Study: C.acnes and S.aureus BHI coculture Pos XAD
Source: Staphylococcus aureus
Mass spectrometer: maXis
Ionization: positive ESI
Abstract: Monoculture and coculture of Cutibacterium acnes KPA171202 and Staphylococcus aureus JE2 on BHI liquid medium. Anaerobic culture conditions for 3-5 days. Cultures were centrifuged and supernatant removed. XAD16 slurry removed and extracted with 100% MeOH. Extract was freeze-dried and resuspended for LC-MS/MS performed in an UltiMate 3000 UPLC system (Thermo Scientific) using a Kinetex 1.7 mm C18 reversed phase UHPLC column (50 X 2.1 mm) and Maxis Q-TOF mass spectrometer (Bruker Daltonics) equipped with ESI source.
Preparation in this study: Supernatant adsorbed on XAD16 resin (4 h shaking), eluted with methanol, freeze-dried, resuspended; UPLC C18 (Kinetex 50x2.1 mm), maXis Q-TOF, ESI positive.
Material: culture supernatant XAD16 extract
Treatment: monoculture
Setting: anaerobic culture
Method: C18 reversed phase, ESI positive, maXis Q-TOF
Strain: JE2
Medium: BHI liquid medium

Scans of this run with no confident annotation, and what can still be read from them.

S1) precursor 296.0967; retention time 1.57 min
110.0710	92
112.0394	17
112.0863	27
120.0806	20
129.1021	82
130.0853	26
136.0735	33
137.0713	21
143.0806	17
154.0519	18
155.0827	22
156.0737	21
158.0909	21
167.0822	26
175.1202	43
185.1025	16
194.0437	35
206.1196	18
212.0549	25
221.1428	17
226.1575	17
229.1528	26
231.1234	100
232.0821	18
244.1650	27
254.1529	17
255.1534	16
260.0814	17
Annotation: Fragments with one fitting formula: 143.0806 C6H11N2O2+, 120.0806 C8H10N+, 112.0863 C5H10N3+, 112.0394 C5H6NO2+, 110.0710 C5H8N3+.

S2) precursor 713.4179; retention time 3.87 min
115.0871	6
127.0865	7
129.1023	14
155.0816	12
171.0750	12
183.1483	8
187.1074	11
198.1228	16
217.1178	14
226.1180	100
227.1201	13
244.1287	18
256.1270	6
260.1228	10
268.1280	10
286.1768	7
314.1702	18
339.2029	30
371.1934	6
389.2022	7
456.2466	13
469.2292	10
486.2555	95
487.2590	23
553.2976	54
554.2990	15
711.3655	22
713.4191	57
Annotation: Tentative composition C32H57N8O10+. This ion alone may not settle the call.
Annotated peaks: 115.0871: C5H11N2O+; 127.0865: C6H11N2O+; 129.1023: C6H13N2O+; 155.0816: C7H11N2O2+; 171.0750: C7H11N2O3+; 183.1483: C10H19N2O+; 187.1074: C8H15N2O3+; 198.1228: C9H16N3O2+; 217.1178: C9H17N2O4+; 226.1180: C10H16N3O3+; 260.1228: C10H18N3O5+; 268.1280: C12H18N3O4+; 286.1768: C14H20N7+; 371.1934: C17H23N8O2+; 456.2466: C22H36N2O8+•; 713.4191: C32H57N8O10+ precursor

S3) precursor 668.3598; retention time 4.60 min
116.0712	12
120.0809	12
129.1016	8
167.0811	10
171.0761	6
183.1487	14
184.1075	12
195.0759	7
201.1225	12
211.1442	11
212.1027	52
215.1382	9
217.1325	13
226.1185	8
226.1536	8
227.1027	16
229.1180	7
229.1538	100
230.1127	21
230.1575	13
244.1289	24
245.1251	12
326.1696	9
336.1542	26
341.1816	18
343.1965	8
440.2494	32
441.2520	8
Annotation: Fragments with one fitting formula: 171.0761 C7H11N2O3+, 167.0811 C8H11N2O2+, 129.1016 C6H13N2O+, 120.0809 C8H10N+.
